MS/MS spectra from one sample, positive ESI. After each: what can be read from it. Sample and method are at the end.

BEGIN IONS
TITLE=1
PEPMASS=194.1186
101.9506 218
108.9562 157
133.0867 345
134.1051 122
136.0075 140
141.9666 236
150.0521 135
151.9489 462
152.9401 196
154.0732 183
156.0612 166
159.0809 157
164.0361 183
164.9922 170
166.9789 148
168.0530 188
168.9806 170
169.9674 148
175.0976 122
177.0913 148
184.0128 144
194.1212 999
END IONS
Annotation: No confident formula. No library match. Retention time: 361 s.

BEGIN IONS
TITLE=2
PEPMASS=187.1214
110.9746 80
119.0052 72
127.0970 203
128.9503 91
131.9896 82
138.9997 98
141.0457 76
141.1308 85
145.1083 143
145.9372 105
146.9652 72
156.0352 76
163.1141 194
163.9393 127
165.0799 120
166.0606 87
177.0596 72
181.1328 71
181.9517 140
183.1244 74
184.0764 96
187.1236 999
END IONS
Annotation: No confident formula. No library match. Retention time: 363 s.

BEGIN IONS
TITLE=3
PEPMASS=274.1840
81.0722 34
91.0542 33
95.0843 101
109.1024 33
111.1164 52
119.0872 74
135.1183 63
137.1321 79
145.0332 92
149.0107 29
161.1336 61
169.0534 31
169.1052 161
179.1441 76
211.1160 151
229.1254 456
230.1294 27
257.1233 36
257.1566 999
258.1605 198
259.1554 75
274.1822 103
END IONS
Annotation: Ion formula probably C14H28NO2S+. This scan alone may not settle the call. Retention time: 364 s.

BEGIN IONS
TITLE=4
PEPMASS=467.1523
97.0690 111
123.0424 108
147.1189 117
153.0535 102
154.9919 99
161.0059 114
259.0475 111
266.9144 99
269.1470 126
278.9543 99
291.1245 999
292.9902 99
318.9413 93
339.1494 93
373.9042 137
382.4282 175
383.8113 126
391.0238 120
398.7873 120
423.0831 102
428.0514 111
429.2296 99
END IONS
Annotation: Ion formula probably C20H28NaO11+. Retention time: 367 s.

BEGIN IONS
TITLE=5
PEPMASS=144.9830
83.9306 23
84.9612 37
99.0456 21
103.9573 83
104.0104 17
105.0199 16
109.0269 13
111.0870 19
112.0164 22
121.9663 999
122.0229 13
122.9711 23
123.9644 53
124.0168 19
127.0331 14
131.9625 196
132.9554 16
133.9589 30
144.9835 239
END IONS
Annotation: Reads as chromium adduct ion (CrC2H7NO3+). This scan alone may not settle the call. Confidence 0.84. Retention time: 369 s.

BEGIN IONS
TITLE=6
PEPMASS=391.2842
109.1020 75 C8H13+
131.0864 72 C10H11+
133.0999 123
135.1166 74 C10H15+
145.1028 77 C11H13+
147.1172 135 C11H15+
157.1023 80 C12H13+
159.1166 209
161.1324 158 C12H17+
165.1294 65
173.1325 83 C13H17+
187.1486 63 C14H19+
195.1420 67
199.1493 72 C15H19+
213.1661 75
227.1787 76
337.2540 228 C24H33O+
343.2664 69 C23H35O2+
355.2633 999 C24H35O2+
356.2653 363
373.2744 565 C24H37O3+
374.2801 85
END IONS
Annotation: [M+H-H2O]+ of C24H40O5; probably cholic acid, CC(CCC(=O)O)C1CCC2C3C(O)CC4CC(O)CCC4(C)C3CC(O)C12C or a near isomer. Confidence 0.75. Retention time: 371 s.
Structure candidates, most likely first: cholic acid, CC(CCC(=O)O)C1CCC2C3C(O)CC4CC(O)CCC4(C)C3CC(O)C12C as [M+H-H2O]+: 0.35; CC(CCC(=O)O)C1CCC2C3CCC4CC(O)CCC4(C)C34OC4CC12C as [M+H]+: 0.04; 3beta-Hydroxy-11-oxo-5beta-cholan-24-oic Acid, CC(CCC(=O)O)C1CCC2C3CCC4CC(O)CCC4(C)C3C(=O)CC12C as [M+H]+: 0.04; CC(CCC(=O)O)C1CCC2C3C(O)CC4CC(O)CCC4(C)C3C(O)CC12C as [M+H-H2O]+: 0.04; 3alpha,12alpha,15alpha-Trihydroxy-5beta-cholan-24-oic Acid, CC(CCC(=O)O)C1CC(O)C2C3CCC4CC(O)CCC4(C)C3CC(O)C12C as [M+H-H2O]+: 0.04; other: 0.49

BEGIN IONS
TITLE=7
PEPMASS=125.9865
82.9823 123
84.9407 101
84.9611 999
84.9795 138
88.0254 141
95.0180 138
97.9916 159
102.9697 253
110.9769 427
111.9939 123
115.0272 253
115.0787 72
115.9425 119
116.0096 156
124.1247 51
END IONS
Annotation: Ion formula probably C3H6Cl2N+. This scan alone may not settle the call. Retention time: 374 s.

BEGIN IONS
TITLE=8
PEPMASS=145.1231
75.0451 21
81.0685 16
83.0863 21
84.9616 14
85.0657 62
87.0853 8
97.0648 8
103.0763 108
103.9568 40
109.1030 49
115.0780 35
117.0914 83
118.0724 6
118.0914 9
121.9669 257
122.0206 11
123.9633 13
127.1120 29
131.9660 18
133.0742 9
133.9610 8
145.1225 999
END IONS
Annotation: Likely formula C8H16O2 ([M+H]+, ion C8H17O2+). Retention time: 375 s.

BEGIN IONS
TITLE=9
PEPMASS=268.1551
76.0395 17
109.0655 41 C7H9O+
122.0707 32
147.1182 31
151.1121 999 C10H15O+
152.1158 191
165.1274 15
175.1105 20
183.0771 24
193.0386 14
193.1229 17
201.0813 41
206.2062 13
219.0888 27
222.0971 17
225.1058 14
237.1034 50
239.1127 14
241.1197 13
255.1097 17
265.0958 26
268.1554 233 precursor
END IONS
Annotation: Ion formula probably C14H22NO4+. This scan alone may not settle the call. Confidence 0.70. Retention time: 375 s.

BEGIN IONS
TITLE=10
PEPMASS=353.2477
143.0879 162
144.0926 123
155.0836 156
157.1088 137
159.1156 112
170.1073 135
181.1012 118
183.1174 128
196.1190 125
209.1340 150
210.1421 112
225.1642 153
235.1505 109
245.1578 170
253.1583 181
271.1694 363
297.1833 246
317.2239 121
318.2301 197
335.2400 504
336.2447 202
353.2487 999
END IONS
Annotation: Ion formula probably C24H33O2+. Retention time: 378 s.

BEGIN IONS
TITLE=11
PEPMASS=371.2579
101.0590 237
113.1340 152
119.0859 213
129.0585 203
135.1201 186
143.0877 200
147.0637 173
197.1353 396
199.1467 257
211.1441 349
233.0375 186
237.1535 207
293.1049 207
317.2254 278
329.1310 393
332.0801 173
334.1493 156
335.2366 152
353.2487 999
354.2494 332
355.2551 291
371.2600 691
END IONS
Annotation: Composition C24H35O3+; not identified further. Much of the strong signal is not assigned to this ion. Retention time: 378 s.

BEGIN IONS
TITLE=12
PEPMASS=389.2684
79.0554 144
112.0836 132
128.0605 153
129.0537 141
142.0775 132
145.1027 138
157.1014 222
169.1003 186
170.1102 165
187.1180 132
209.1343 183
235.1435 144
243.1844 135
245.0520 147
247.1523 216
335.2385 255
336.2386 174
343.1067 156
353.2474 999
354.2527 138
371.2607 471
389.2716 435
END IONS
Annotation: Composition C24H37O4+; not identified further. Retention time: 380 s.

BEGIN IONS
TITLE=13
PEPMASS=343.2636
97.0668 105
99.0460 77
109.0656 201 C7H9O+
121.1035 100
123.0808 86 C8H11O+
136.9293 71
149.1310 90
159.1185 68 C12H15+
161.1321 77
163.0788 114
173.1312 68
175.1443 74
176.1611 79
179.1439 999 C12H19O+
185.0273 80
193.1598 182 C13H21O+
207.1392 97 C13H19O2+
215.1797 86 C16H23+
217.9583 68
305.0182 74
310.2071 71
343.2633 326 precursor
END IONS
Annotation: Ion formula probably C23H35O2+. Confidence 0.55. Retention time: 383 s.
Structure candidates for C23H34O2 [M+H]+, most likely first: CC(=O)C1C(C)CC2C3CC(C)C4=CC(=O)CCC4(C)C3CCC21C: 0.14; CC(C)C(=O)C1CCC2C3CCC4=CC(=O)CCC4(C)C3CCC12C: 0.04; CC(=O)C1(C)CCC2(C)C3CCC4=CC(=O)CCC4(C)C3CCC12C: 0.04; CCC1(C(C)=O)CCC2C3CCC4=CC(=O)CCC4(C)C3CCC21C: 0.04; CC(=O)C1C(C)(C)CC2C3CCC4=CC(=O)CCC4(C)C3CCC21C: 0.03; other: 0.71

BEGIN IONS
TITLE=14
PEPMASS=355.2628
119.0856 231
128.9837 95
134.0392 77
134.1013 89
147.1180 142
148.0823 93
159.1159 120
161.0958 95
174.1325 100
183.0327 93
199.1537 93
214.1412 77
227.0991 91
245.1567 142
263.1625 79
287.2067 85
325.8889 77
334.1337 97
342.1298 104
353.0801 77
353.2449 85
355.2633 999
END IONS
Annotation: Ion formula probably C24H35O2+. Possibly formed in the source. Retention time: 384 s.

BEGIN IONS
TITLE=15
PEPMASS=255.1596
95.0860 45 C7H11+
109.1016 75 C8H13+
117.0711 40
119.0196 42
125.0949 39
135.0814 63 C9H11O+
137.0973 87 C9H13O+
139.0762 184 C8H11O2+
149.1304 55
151.1481 112 C11H19+
163.1491 58 C12H19+
167.1428 76
181.0966 44
191.1383 46
193.1579 59
195.1389 999 C12H19O2+
196.1408 102
199.0277 56
219.0274 37
225.1276 36
245.0711 36
255.1582 269 precursor
END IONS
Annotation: Likely formula C14H22O4 ([M+H]+, ion C14H23O4+). Confidence 0.84. Retention time: 385 s.

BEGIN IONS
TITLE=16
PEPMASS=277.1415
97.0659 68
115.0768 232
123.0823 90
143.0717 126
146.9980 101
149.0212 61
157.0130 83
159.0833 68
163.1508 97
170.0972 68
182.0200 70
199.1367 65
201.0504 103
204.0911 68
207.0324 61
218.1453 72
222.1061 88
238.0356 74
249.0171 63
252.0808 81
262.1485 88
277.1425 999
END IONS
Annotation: Ion formula probably C14H22NaO4+. Another ion of the same compound would help confirm this. Retention time: 386 s.

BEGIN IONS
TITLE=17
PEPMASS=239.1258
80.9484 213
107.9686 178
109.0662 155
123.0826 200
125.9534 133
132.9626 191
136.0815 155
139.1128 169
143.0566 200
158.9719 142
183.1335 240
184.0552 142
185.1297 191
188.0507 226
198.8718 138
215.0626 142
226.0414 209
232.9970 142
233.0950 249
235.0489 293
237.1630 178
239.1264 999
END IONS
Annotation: Ion formula probably C11H20NaO4+. Another ion of the same compound would help confirm this. Much of the strong signal is not assigned to this ion. Retention time: 388 s.

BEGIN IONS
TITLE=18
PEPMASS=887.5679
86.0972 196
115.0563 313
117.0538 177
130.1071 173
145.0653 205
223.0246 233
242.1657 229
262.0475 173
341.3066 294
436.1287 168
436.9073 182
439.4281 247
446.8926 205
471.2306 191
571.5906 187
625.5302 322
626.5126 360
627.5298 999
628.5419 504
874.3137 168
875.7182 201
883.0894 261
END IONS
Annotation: By mass alone: 86.0972 C5H12N+. Commonly read as 86.0972 (leucine or isoleucine immonium), though other structures fit. No confident formula. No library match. Retention time: 388 s.

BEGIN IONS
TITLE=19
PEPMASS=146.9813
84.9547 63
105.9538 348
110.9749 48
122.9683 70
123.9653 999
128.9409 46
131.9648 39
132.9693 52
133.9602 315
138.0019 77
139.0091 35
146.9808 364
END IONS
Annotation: Reads as inorganic or metal-containing ion. Confidence 0.80. Retention time: 388 s.

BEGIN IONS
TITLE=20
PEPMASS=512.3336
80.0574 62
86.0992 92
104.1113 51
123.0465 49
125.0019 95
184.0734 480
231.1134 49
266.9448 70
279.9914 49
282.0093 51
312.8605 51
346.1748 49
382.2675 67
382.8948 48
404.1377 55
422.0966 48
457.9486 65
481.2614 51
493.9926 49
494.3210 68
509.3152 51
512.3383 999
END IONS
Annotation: Ion formula probably C24H51NO8P+. Retention time: 393 s.

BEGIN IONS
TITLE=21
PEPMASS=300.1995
79.0538 75 C6H7+
93.0701 249 C7H9+
95.0870 70
107.0867 169 C8H11+
109.1011 97 C8H13+
121.1021 190 C9H13+
123.1172 132 C9H15+
125.0605 64 C7H9O2+
135.0812 91 C9H11O+
139.0775 107
153.0912 98 C9H13O2+
161.1332 108 C12H17+
163.1487 999 C12H19+
164.1522 127
177.1658 84
187.1496 193 C14H19+
205.1605 260 C14H21O+
223.1708 355 C14H23O2+
224.1715 59
283.1736 955 C16H27O2S+
284.1733 189
300.1996 246 precursor
END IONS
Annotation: Ion formula probably C16H30NO2S+. Confidence 0.78. Retention time: 396 s.

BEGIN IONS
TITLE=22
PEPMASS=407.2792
93.0695 65 C7H9+
105.0551 81 C4H9O3+
133.1002 77
157.1017 80 C12H13+
171.1163 101
192.0917 66
225.1673 82
245.1903 65 C17H25O+
247.1747 65
283.2144 61
307.2401 65
317.2353 105 C17H33O5+
335.2386 105 C24H31O+
343.2643 113 C23H35O2+
353.2476 999 C24H33O2+
354.2494 136
371.2621 207
372.2571 152
389.2671 411
390.2695 84
391.2697 95
407.2825 215 precursor
END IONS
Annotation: Likely formula C24H38O5 ([M+H]+, ion C24H39O5+). Class: Steroids and steroid derivatives. Confidence 0.86. Retention time: 399 s.
Structure candidates for C24H38O5 [M+H]+, most likely first: 3-alpha-7-beta-12-keto, CC(CCC(=O)O)C1CCC2C3C(O)CC4CC(O)CCC4(C)C3CC(=O)C12C: 0.07; 7-Ketodeoxycholic acid, CC(CCC(=O)O)C1CCC2C3C(=O)CC4CC(O)CCC4(C)C3CC(O)C12C: 0.04; other: 0.89

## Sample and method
Species: Mus musculus
Acquired on: maXis 4G
Extract: methanol
Dose: undiluted
Material: peripheral blood plasma
Setting: specific-pathogen-free
Project: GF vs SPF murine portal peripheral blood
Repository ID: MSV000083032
